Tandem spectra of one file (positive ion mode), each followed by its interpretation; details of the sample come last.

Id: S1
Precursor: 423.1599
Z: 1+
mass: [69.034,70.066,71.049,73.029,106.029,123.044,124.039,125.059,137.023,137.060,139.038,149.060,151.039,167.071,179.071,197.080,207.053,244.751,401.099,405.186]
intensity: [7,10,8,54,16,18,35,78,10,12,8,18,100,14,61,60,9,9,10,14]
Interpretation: By mass alone: 137.060 C8H9O2+, 124.039 C6H6NO2+, 123.044 C7H7O2+, 73.029 C3H5O2+, 71.049 C4H7O+, 70.066 C4H8N+, 69.034 C4H5O+. Tentative formulas, best first: C16H27N2O11+ 0.49. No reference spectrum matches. Observed at 2.5 min.

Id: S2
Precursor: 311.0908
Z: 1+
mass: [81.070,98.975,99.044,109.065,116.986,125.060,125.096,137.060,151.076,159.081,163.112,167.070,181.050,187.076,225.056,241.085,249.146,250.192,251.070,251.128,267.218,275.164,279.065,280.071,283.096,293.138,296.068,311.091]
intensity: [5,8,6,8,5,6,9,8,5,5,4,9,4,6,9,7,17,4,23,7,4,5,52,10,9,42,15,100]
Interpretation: Best ion formula, uncertain: C18H15O5+. Observed at 2.8 min.
Peaks: m/z 311.091 C18H15O5+ precursor; m/z 296.068 C17H12O5+•; m/z 283.096 C17H15O4+ loss of CO; m/z 279.065 C17H11O4+ loss of CH4O; m/z 251.070 C16H11O3+ loss of C2H4O2; m/z 241.085 C15H13O3+ loss of C3H2O2; m/z 187.076 C12H11O2+ loss of C6H4O3; m/z 181.050 C9H9O4+ loss of C9H6O; m/z 159.081 C11H11O+ loss of C7H4O4; m/z 137.060 C8H9O2+ loss of C10H6O3; m/z 125.060 C7H9O2+ loss of C11H6O3; m/z 109.065 C7H9O+; m/z 99.044 C5H7O2+; m/z 81.070 C6H9+

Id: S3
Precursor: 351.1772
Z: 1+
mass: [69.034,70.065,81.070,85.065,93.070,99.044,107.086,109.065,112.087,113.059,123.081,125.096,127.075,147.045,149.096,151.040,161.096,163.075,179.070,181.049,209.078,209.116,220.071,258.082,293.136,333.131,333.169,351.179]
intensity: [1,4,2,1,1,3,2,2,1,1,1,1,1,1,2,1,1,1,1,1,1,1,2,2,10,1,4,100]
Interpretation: By mass alone: 149.096 C10H13O+, 127.075 C7H11O2+, 123.081 C8H11O+, 112.087 C5H10N3+, 109.065 C7H9O+, 107.086 C8H11+, 99.044 C5H7O2+, 93.070 C7H9+, 85.065 C5H9O+, 81.070 C6H9+, 70.065 C4H8N+, 69.034 C4H5O+. No confident formula. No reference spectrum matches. Observed at 2.7 min.

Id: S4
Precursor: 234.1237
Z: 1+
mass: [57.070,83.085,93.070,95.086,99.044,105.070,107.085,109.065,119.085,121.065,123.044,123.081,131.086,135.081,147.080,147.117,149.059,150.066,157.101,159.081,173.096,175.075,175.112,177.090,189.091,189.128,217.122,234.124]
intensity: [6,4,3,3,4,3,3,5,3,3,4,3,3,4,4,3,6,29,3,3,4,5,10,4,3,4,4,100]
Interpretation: Tentative formulas, best first: C12H16N3O2+ 0.72. Under C12H16N3O2+: main product ions: 177.090 C11H13O2+, 175.075 C11H11O2+, 159.081 C11H11O+, 150.066 C7H8N3O+, 149.059 C9H9O2+, 147.117 C11H15+, 147.080 C10H11O+, 135.081 C9H11O+, 131.086 C10H11+, 123.081 C8H11O+, 123.044 C7H7O2+, 121.065 C8H9O+, 119.085 C9H11+, 109.065 C7H9O+, 107.085 C8H11+, 105.070 C8H9+, 99.044 C5H7O2+, 95.086 C7H11+, 93.070 C7H9+, 83.085 C6H11+, 57.070 C4H9+. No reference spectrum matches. Observed at 2.7 min.

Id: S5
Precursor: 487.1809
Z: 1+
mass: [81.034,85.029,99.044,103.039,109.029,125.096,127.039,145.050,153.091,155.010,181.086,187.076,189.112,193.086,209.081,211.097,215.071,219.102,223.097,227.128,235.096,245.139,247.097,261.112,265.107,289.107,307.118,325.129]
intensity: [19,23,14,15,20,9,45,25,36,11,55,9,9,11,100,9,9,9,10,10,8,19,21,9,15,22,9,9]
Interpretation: The ion is C22H31O12+. A better scan would help confirm this. Observed at 2.4 min.
Peaks: m/z 325.129 C16H21O7+ loss of C6H10O5; m/z 307.118 C16H19O6+ loss of C6H12O6; m/z 289.107 C16H17O5+ loss of C6H14O7; m/z 265.107 C14H17O5+; m/z 261.112 C15H17O4+; m/z 247.097 C14H15O4+; m/z 245.139 C12H21O5+; m/z 235.096 C13H15O4+; m/z 227.128 C12H19O4+; m/z 223.097 C12H15O4+; m/z 219.102 C13H15O3+; m/z 215.071 C13H11O3+; m/z 211.097 C11H15O4+; m/z 209.081 C11H13O4+; m/z 193.086 C11H13O3+; m/z 189.112 C9H17O4+; m/z 187.076 C12H11O2+; m/z 181.086 C10H13O3+; m/z 153.091 C9H13O2+; m/z 145.050 C6H9O4+; m/z 127.039 C6H7O3+; m/z 109.029 C6H5O2+; m/z 103.039 C4H7O3+; m/z 99.044 C5H7O2+; m/z 85.029 C4H5O2+; m/z 81.034 C5H5O+

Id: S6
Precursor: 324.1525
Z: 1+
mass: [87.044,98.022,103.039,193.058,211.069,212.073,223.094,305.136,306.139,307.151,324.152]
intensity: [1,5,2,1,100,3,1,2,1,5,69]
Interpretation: Tentative formulas, best first: C13H23N3NaO5+ 0.19. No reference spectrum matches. Observed at 2.3 min.

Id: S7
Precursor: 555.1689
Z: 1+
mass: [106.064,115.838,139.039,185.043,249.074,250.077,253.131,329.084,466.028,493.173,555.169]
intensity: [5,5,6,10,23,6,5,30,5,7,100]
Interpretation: Best ion formula, uncertain: C23H32NaO14+. Observed at 2.4 min.
Peaks: m/z 555.169 C23H32NaO14+ precursor; m/z 329.084 C12H18NaO9+; m/z 249.074 C11H14NaO5+; m/z 185.043 C6H10NaO5+; m/z 139.039 C7H7O3+

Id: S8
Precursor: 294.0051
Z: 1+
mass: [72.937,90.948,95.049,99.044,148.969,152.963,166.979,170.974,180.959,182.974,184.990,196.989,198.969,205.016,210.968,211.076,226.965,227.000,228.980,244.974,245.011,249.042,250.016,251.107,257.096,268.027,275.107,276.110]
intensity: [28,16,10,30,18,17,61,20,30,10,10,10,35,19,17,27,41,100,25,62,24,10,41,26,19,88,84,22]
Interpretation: Reads as iron adduct ion (FeC12H11N2O2Na+). Observed at 2.2 min.

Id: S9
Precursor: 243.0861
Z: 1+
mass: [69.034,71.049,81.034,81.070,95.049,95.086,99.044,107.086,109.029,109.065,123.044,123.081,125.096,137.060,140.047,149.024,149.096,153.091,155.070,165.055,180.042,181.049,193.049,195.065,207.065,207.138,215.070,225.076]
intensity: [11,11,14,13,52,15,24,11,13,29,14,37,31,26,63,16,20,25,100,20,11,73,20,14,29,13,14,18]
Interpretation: [M+H]+ of C11H14O6; best candidate, uncertain: 2,3-dihydroxy-1-(4-hydroxy-3,5-dimethoxyphenyl)propan-1-one, COc1cc(C(=O)C(O)CO)cc(OC)c1O. Observed at 2.5 min.
Ranked candidates for C11H14O6 [M+H]+: 2,3-dihydroxy-1-(4-hydroxy-3,5-dimethoxyphenyl)propan-1-one, COc1cc(C(=O)C(O)CO)cc(OC)c1O (0.58); methyl 2-hydroxy-2-(4-hydroxy-3,5-dimethoxyphenyl)acetate, COC(=O)C(O)c1cc(OC)c(O)c(OC)c1 (0.03); other (0.39)
Peaks: m/z 225.076 C11H13O5+ loss of H2O; m/z 207.065 C11H11O4+ loss of 2 H2O; m/z 195.065 C10H11O4+ loss of CH4O2; m/z 181.049 C9H9O4+ loss of C2H6O2; m/z 180.042 C9H8O4+•; m/z 165.055 C9H9O3+ loss of C2H6O3; m/z 155.070 C8H11O3+ loss of C3H4O3; m/z 153.091 C9H13O2+ loss of C2H2O4; m/z 149.024 C8H5O3+ loss of C3H10O3; m/z 140.047 C7H8O3+•; m/z 137.060 C8H9O2+ loss of C3H6O4; m/z 123.081 C8H11O+ loss of C3H4O5; m/z 123.044 C7H7O2+ loss of C4H8O4; m/z 109.065 C7H9O+ loss of C4H6O5; m/z 109.029 C6H5O2+ loss of C5H10O4; m/z 107.086 C8H11+ loss of C3H4O6; m/z 99.044 C5H7O2+ loss of C6H8O4; m/z 95.086 C7H11+ loss of C4H4O6; m/z 95.049 C6H7O+ loss of C5H8O5; m/z 81.070 C6H9+ loss of C5H6O6; m/z 81.034 C5H5O+ loss of C6H10O5; m/z 71.049 C4H7O+ loss of C7H8O5; m/z 69.034 C4H5O+ loss of C7H10O5

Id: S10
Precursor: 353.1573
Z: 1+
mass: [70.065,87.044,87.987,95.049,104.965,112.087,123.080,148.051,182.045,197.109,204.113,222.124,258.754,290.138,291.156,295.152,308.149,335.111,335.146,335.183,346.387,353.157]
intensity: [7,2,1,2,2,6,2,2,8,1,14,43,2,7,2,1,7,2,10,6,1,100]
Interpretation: Losses from the precursor: H2O to 335.146. By mass alone: 112.087 C5H10N3+, 87.044 C4H7O2+, 70.065 C4H8N+. Tentative formulas, best first: C14H21N6O5+ 0.20. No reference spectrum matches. Observed at 2.4 min.

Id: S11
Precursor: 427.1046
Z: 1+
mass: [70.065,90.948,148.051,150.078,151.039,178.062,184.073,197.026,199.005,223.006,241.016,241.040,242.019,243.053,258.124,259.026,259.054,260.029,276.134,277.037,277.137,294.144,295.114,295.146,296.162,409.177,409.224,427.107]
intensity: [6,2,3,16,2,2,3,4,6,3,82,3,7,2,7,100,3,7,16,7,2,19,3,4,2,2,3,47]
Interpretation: By mass alone: 150.078 C6H8N5+, 70.065 C4H8N+. No confident formula. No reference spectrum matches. Observed at 2.4 min.

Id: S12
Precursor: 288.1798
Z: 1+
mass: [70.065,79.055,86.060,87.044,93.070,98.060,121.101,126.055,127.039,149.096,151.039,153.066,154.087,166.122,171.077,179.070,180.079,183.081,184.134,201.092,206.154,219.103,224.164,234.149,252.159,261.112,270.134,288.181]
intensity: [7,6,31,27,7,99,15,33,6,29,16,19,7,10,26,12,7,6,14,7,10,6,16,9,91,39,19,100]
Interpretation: Likely formula C14H25NO5 ([M+H]+, ion C14H26NO5+). Observed at 2.4 min.
Peaks: m/z 288.181 C14H26NO5+ precursor; m/z 252.159 C14H22NO3+ loss of 2 H2O; m/z 234.149 C14H20NO2+ loss of 3 H2O; m/z 224.164 C13H22NO2+ loss of CH2O2 + H2O; m/z 206.154 C13H20NO+ loss of CH6O4; m/z 184.134 C10H18NO2+ loss of C4H8O3; m/z 166.122 C10H16NO+ loss of C4H10O4; m/z 154.087 C8H12NO2+ loss of C6H14O3; m/z 151.039 C8H7O3+ loss of C6H19NO2; m/z 149.096 C10H13O+ loss of C4H13NO4; m/z 127.039 C6H7O3+ loss of C8H19NO2; m/z 126.055 C6H8NO2+ loss of C8H18O3; m/z 98.060 C5H8NO+ loss of C9H18O4; m/z 93.070 C7H9+ loss of C7H17NO5; m/z 87.044 C4H7O2+; m/z 86.060 C4H8NO+; m/z 79.055 C6H7+; m/z 70.065 C4H8N+

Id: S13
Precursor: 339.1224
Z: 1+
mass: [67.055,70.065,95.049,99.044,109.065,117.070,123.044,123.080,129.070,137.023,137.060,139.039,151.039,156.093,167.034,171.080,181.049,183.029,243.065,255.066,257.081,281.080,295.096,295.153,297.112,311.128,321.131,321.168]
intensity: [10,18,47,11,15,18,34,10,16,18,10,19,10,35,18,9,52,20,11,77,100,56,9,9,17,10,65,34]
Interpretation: Losses from the precursor: C2H2O to 297.112. By mass alone: 139.039 C7H7O3+, 129.070 C10H9+, 123.080 C8H11O+, 123.044 C7H7O2+, 117.070 C9H9+, 109.065 C7H9O+, 99.044 C5H7O2+, 95.049 C6H7O+, 70.065 C4H8N+, 67.055 C5H7+. No confident formula. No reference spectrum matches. Observed at 2.6 min.

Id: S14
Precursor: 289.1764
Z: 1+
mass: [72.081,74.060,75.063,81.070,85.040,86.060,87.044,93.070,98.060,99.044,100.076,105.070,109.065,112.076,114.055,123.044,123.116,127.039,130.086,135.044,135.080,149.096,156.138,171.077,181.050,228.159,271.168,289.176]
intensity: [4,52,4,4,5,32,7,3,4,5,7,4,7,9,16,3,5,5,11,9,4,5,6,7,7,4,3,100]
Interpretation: Best ion formula, uncertain: C13H25N2O5+. Class: Carboxylic acids and derivatives. A better scan would help confirm this. Observed at 2.8 min.
Peaks: m/z 289.176 C13H25N2O5+ precursor; m/z 228.159 C12H22NO3+ loss of CH3NO2; m/z 171.077 C7H11N2O3+ loss of C6H14O2; m/z 156.138 C9H18NO+ loss of C4H7NO4; m/z 149.096 C10H13O+ loss of C3H12N2O4; m/z 135.080 C9H11O+ loss of C4H14N2O4; m/z 135.044 C8H7O2+ loss of C5H18N2O3; m/z 130.086 C6H12NO2+ loss of C7H13NO3; m/z 127.039 C6H7O3+ loss of C7H18N2O2; m/z 123.116 C9H15+ loss of C4H10N2O5; m/z 123.044 C7H7O2+ loss of C6H18N2O3; m/z 114.055 C5H8NO2+ loss of C8H17NO3; m/z 112.076 C6H10NO+ loss of C7H15NO4; m/z 109.065 C7H9O+ loss of C6H16N2O4; m/z 105.070 C8H9+ loss of C5H16N2O5; m/z 100.076 C5H10NO+ loss of C8H15NO4; m/z 99.044 C5H7O2+ loss of C8H18N2O3; m/z 98.060 C5H8NO+ loss of C8H17NO4; m/z 93.070 C7H9+ loss of C6H16N2O5; m/z 87.044 C4H7O2+; m/z 86.060 C4H8NO+; m/z 85.040 C3H5N2O+; m/z 81.070 C6H9+; m/z 74.060 C3H8NO+; m/z 72.081 C4H10N+

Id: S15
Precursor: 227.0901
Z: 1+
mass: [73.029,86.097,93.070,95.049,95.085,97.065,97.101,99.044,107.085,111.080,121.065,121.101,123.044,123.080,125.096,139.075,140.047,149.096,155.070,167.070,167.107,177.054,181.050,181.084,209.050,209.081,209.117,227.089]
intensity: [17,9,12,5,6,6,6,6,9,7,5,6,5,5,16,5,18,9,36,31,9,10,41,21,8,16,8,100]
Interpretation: Losses from the precursor: H2O to 209.081, CH2O2 to 181.084, C2H6O to 181.050, C2H4O2 to 167.070. By mass alone: 155.070 C8H11O3+, 149.096 C10H13O+, 123.080 C8H11O+, 123.044 C7H7O2+, 121.065 C8H9O+, 107.085 C8H11+, 99.044 C5H7O2+, 97.101 C7H13+, 97.065 C6H9O+, 95.085 C7H11+, 95.049 C6H7O+, 93.070 C7H9+, 73.029 C3H5O2+. Tentative formulas, best first: C10H12N4NaO+ 0.08. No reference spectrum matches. Observed at 2.4 min.

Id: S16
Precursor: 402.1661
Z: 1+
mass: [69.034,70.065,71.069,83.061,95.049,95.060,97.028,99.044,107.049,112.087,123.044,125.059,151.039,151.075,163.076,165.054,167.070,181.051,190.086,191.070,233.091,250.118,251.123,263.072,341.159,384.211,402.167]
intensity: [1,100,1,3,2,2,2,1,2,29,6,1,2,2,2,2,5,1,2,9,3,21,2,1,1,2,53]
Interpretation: Best ion formula, uncertain: C20H24N3O6+. Observed at 2.6 min.
Peaks: m/z 402.167 C20H24N3O6+ precursor; m/z 250.118 C12H16N3O3+ loss of C8H8O3; m/z 191.070 C11H11O3+; m/z 167.070 C9H11O3+; m/z 123.044 C7H7O2+; m/z 112.087 C5H10N3+; m/z 70.065 C4H8N+

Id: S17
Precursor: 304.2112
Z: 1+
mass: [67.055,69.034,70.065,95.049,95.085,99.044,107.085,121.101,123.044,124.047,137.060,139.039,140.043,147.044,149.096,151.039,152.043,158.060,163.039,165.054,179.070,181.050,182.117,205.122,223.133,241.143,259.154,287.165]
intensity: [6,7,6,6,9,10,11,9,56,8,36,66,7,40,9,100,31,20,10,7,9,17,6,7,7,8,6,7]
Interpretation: By mass alone: 107.085 C8H11+, 99.044 C5H7O2+, 95.085 C7H11+, 95.049 C6H7O+, 70.065 C4H8N+, 69.034 C4H5O+, 67.055 C5H7+. No confident formula. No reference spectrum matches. Observed at 2.5 min.

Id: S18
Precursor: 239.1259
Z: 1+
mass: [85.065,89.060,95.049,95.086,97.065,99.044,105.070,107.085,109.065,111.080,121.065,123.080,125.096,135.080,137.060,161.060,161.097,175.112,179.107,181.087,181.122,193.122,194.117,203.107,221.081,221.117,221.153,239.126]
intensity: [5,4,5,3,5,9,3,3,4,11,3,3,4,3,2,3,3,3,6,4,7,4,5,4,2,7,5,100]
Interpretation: Best ion formula, uncertain: C11H20NaO4+. Another ion of the same compound would help confirm this. Observed at 2.6 min.
Peaks: m/z 239.126 C11H20NaO4+ precursor; m/z 181.122 C11H17O2+ loss of H3NaO2; m/z 179.107 C11H15O2+ loss of H5NaO2; m/z 161.097 C11H13O+ loss of H7NaO3; m/z 137.060 C8H9O2+ loss of C3H11NaO2; m/z 135.080 C9H11O+ loss of C2H9NaO3; m/z 123.080 C8H11O+ loss of C3H9NaO3; m/z 121.065 C8H9O+ loss of C3H11NaO3; m/z 111.080 C7H11O+ loss of C4H9NaO3; m/z 109.065 C7H9O+ loss of C4H11NaO3; m/z 107.085 C8H11+ loss of C3H9NaO4; m/z 105.070 C8H9+ loss of C3H11NaO4; m/z 99.044 C5H7O2+ loss of C6H13NaO2; m/z 97.065 C6H9O+ loss of C5H11NaO3; m/z 95.086 C7H11+ loss of C4H9NaO4; m/z 95.049 C6H7O+ loss of C5H13NaO3; m/z 89.060 C4H9O2+ loss of C7H11NaO2; m/z 85.065 C5H9O+ loss of C6H11NaO3

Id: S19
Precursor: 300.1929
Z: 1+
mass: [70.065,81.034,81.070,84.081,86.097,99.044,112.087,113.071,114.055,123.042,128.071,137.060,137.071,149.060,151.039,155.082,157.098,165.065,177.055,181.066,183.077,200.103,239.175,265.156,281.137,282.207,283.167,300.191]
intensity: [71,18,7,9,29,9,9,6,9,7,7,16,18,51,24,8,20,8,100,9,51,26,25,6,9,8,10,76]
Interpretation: The ion is C14H26N3O4+. Observed at 2.4 min.
Peaks: m/z 300.191 C14H26N3O4+ precursor; m/z 265.156 C14H21N2O3+ loss of H2O + NH3; m/z 239.175 C13H23N2O2+ loss of CH3NO2; m/z 200.103 C8H14N3O3+ loss of C6H12O; m/z 183.077 C8H11N2O3+ loss of C6H15NO; m/z 165.065 C8H9N2O2+ loss of C6H17NO2; m/z 157.098 C7H13N2O2+ loss of C7H13NO2; m/z 155.082 C7H11N2O2+ loss of C7H15NO2; m/z 151.039 C8H7O3+ loss of C6H19N3O; m/z 149.060 C9H9O2+ loss of C5H17N3O2; m/z 137.071 C7H9N2O+ loss of C7H17NO3; m/z 137.060 C8H9O2+ loss of C6H17N3O2; m/z 128.071 C6H10NO2+ loss of C8H16N2O2; m/z 114.055 C5H8NO2+ loss of C9H18N2O2; m/z 113.071 C5H9N2O+ loss of C9H17NO3; m/z 112.087 C5H10N3+ loss of C9H16O4; m/z 99.044 C5H7O2+; m/z 86.097 C5H12N+; m/z 84.081 C5H10N+; m/z 81.070 C6H9+; m/z 81.034 C5H5O+; m/z 70.065 C4H8N+

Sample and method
Acquired on: Q Exactive
Method: C18 RP-UHPLC Q Exactive positive
Run type: blank
Dataset: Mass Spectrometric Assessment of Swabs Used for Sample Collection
